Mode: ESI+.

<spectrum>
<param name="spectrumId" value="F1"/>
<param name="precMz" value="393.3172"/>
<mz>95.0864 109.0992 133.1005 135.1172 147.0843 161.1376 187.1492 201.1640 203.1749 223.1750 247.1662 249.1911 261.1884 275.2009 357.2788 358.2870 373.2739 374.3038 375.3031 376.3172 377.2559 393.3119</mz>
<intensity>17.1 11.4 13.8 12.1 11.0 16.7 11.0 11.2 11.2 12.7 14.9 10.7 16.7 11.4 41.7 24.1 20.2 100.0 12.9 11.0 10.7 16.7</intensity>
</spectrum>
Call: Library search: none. No confident formula. Small ions: 135.1172 C10H15+, 133.1005 C10H13+, 95.0864 C7H11+. Observed at 264 s.

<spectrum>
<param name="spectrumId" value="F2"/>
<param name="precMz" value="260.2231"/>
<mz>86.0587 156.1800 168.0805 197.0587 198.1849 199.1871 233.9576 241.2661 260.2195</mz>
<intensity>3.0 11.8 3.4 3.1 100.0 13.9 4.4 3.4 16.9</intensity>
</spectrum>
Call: Tentative composition C14H30NO3+. This scan alone may not settle the call. Estimated probability 0.70. Observed at 272 s.
Structure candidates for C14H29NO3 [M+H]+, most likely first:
  N-[2-(2-hydroxyethoxy)ethyl]decanamide, CCCCCCCCCC(=O)NCCOCCO, p=0.11
  other, p=0.89
Assigned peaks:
  260.2195 = C14H30NO3+ (precursor)
  198.1849 = C12H24NO+ (loss of C2H6O2)

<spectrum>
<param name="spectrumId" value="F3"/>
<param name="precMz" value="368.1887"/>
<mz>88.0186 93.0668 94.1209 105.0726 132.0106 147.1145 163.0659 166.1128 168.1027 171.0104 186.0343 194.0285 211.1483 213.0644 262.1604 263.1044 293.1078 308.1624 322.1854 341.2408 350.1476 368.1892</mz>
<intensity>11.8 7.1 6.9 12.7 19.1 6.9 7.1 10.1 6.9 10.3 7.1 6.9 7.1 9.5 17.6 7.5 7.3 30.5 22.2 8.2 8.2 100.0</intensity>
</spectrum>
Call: Tentative composition C19H30NO4S+. This scan alone may not settle the call. Observed at 263 s.

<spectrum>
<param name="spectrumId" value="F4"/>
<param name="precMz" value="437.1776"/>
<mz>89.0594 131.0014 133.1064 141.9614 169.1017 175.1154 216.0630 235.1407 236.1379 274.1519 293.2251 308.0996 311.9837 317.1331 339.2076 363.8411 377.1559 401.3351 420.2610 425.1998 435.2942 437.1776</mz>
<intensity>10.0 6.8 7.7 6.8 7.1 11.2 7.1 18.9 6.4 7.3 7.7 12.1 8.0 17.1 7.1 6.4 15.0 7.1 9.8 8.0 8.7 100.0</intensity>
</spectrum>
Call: Tentative composition C20H30NaO9+. This scan alone may not settle the call. Observed at 254 s.

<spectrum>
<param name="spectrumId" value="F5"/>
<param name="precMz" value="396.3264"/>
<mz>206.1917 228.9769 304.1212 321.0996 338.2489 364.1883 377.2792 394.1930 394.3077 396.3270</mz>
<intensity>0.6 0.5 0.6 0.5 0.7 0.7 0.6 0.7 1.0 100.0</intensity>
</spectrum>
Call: Ion formula C27H42NO+; adduct and structure open. This scan alone may not settle the call. Observed at 256 s.

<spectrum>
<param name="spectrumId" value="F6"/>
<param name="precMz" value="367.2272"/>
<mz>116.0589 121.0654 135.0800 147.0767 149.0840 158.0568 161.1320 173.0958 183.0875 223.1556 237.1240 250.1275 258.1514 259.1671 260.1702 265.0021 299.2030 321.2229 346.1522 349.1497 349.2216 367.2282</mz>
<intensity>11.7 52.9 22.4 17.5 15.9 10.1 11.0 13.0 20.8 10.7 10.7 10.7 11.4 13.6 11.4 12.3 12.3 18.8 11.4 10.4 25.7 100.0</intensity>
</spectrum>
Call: Ion formula C24H31O3+; adduct and structure open. Observed at 275 s.

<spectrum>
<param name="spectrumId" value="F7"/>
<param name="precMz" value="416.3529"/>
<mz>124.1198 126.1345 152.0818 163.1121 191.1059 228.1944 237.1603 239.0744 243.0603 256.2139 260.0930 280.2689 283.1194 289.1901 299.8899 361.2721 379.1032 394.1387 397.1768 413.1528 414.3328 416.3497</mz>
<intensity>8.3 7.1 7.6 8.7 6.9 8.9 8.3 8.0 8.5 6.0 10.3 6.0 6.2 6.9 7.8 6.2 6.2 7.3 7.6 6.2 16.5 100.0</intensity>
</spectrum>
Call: Tentative composition C27H46NO2+. Observed at 275 s.

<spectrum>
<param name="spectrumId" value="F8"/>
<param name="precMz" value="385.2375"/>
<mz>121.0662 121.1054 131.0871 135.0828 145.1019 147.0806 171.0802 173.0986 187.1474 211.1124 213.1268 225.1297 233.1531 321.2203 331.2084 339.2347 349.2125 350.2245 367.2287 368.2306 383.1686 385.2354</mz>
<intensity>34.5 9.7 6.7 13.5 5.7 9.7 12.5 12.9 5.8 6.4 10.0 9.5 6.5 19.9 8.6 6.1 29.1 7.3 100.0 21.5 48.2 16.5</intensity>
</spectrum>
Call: Ion formula C24H33O4+; adduct and structure open. This scan alone may not settle the call. Observed at 275 s.

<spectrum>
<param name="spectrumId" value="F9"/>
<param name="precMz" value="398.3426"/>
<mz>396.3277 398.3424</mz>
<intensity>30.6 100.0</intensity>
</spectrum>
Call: Ion formula C27H44NO+; adduct and structure open. This scan alone may not settle the call. Observed at 257 s.

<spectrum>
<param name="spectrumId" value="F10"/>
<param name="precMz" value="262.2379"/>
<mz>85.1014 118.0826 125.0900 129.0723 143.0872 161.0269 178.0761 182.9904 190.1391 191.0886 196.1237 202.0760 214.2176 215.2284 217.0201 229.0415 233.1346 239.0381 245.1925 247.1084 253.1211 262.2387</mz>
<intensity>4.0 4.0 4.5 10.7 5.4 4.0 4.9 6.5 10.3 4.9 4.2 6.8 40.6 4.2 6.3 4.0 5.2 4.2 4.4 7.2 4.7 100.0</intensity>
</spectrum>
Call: Tentative composition C14H32NO3+. Observed at 251 s.

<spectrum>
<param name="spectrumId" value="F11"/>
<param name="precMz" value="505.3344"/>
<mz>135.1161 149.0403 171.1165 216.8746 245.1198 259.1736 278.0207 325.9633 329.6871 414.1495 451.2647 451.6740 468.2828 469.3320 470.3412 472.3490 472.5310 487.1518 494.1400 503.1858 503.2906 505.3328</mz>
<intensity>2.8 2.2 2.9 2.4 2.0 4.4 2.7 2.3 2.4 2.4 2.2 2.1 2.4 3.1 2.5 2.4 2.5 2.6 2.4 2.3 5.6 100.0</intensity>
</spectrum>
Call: Tentative composition C26H49O9+. This scan alone may not settle the call. Observed at 262 s.

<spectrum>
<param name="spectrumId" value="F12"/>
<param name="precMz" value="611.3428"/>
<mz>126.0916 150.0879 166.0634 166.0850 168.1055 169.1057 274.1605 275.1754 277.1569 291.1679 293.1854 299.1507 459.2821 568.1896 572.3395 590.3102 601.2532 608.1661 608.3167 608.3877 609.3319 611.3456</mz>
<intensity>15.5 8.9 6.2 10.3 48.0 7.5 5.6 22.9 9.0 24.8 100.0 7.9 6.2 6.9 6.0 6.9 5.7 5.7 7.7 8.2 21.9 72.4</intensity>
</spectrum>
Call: Ion C33H47N4O7+, likely [M+H]+ of C33H46N4O7; structure open. This scan alone may not settle the call. Estimated probability 0.76. Observed at 252 s.
Assigned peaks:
  611.3456 = C33H47N4O7+ (precursor)
  299.1507 = C16H19N4O2+
  293.1854 = C16H25N2O3+
  291.1679 = C16H23N2O3+
  275.1754 = C16H23N2O2+
  166.0850 = C9H12NO2+
  150.0879 = C4H12N3O3+
  126.0916 = C7H12NO+

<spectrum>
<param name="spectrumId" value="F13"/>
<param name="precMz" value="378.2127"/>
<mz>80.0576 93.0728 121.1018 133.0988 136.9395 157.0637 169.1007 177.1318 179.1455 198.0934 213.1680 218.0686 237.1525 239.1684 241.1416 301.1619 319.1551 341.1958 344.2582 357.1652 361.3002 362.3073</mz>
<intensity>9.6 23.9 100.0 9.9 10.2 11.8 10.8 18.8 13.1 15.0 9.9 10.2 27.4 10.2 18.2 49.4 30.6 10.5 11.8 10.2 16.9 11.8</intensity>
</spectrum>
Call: Tentative composition C17H32NO8+. Observed at 276 s.

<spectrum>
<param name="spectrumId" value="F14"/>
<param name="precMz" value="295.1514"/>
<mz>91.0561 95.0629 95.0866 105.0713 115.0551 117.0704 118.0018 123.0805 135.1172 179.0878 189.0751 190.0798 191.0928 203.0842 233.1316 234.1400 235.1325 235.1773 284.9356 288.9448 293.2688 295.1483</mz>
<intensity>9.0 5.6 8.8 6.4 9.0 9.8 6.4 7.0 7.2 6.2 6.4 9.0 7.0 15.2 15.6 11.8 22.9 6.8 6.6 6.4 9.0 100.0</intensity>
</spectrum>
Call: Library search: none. No confident formula. Small ions: 135.1172 C10H15+, 123.0805 C8H11O+, 117.0704 C9H9+. Observed at 260 s.

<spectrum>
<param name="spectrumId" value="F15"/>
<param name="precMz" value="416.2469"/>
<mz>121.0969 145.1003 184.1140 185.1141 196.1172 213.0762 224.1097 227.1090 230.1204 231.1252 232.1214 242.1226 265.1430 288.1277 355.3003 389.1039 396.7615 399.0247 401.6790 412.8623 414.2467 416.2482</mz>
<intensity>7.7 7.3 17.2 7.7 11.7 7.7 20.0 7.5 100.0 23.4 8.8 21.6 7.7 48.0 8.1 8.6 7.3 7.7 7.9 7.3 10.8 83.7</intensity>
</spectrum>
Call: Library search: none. No confident formula. Small ions: 145.1003 C11H13+, 121.0969 C4H13N2O2+. Observed at 266 s.

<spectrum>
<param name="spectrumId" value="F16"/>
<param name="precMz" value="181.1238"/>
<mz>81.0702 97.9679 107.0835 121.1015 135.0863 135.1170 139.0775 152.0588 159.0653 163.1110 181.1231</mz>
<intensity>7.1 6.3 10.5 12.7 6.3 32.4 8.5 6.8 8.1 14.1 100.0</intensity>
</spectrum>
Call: Ion C11H17O2+, likely [M+H]+ of C11H16O2; structure open. Estimated probability 0.81. Observed at 248 s.
Assigned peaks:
  181.1231 = C11H17O2+ (precursor)
  163.1110 = C11H15O+ (loss of H2O)
  135.1170 = C10H15+ (loss of CH2O2)
  121.1015 = C9H13+ (loss of C2H4O2)
  81.0702 = C6H9+

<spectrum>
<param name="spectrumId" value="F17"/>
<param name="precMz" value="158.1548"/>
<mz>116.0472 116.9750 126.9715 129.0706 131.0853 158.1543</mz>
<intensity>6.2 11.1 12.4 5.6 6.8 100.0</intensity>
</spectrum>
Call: Tentative composition C9H20NO+. This scan alone may not settle the call. Observed at 271 s.

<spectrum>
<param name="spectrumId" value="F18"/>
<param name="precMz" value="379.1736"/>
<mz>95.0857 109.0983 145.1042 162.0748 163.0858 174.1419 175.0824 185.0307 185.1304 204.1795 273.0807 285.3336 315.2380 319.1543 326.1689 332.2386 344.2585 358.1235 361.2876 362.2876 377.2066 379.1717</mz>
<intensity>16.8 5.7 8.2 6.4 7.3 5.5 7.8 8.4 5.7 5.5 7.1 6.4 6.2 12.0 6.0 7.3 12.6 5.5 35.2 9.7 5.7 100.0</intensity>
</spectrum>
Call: Tentative composition C18H28NaO7+. This scan alone may not settle the call. Observed at 271 s.

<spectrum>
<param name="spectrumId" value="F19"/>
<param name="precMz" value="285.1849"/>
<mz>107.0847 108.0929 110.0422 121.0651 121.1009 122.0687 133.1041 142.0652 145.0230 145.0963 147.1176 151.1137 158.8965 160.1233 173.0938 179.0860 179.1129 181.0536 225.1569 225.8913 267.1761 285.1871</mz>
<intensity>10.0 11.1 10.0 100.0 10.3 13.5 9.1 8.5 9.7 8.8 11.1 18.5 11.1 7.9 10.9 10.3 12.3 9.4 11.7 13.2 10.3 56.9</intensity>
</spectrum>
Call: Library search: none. Candidate ion formulas, none certain: C19H25O2+, score 0.51. If right, neutral C19H24O2, [M+H]+. Assuming C19H25O2+: fragments: 121.1009 C9H13+, 121.0651 C8H9O+, 107.0847 C8H11+. Observed at 264 s.

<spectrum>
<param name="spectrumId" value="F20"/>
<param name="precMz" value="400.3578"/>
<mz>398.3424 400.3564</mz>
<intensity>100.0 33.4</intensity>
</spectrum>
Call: Ion formula C27H46NO+; adduct and structure open. This scan alone may not settle the call. Observed at 268 s.

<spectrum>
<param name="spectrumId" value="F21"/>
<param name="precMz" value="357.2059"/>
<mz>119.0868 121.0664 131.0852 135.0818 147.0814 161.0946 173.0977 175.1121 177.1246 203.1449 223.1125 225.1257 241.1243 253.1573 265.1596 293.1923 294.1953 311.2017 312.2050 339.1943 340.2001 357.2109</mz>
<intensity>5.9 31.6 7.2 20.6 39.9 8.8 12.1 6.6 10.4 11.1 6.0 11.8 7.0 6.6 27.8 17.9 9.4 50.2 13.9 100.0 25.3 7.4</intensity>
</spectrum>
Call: [M+H]+ of C22H28O4; best candidate, uncertain: vamorolone, CC1CC2C3CCC4=CC(=O)C=CC4(C)C3=CCC2(C)C1(O)C(=O)CO. This scan alone may not settle the call. Estimated probability 0.57. Observed at 248 s.
Structure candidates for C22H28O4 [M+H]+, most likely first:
  vamorolone, CC1CC2C3CCC4=CC(=O)C=CC4(C)C3=CCC2(C)C1(O)C(=O)CO, p=0.57
  CC1CC2C3CCC4=CC(=O)C=CC4(C)C34OC4CC2(C)C1C(=O)CO, p=0.08
  other, p=0.35
Assigned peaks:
  339.1943 = C22H27O3+ (loss of H2O)
  311.2017 = C21H27O2+ (loss of CH2O2)
  265.1596 = C19H21O+ (loss of C3H8O3)
  253.1573 = C18H21O+
  225.1257 = C16H17O+
  223.1125 = C16H15O+
  175.1121 = C12H15O+
  131.0852 = C10H11+

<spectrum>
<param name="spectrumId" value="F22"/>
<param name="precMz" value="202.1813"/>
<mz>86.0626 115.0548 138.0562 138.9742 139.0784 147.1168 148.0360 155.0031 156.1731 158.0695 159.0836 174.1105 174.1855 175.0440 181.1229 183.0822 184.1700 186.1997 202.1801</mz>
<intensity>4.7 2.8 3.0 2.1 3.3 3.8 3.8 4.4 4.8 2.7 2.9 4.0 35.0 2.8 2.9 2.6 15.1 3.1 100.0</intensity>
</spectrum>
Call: Ion C11H24NO2+, likely [M+H]+ of C11H23NO2; structure open. This scan alone may not settle the call. Estimated probability 0.79. Observed at 259 s.
Assigned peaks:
  202.1801 = C11H24NO2+ (precursor)
  184.1700 = C11H22NO+ (loss of H2O)
  174.1855 = C10H24NO+ (loss of CO)

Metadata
Sample origin: Homo sapiens
Acquired on: maXis
Study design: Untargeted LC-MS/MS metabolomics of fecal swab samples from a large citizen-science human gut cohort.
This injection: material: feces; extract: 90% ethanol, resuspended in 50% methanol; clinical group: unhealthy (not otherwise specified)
Data set: AmericanGut3K dataset
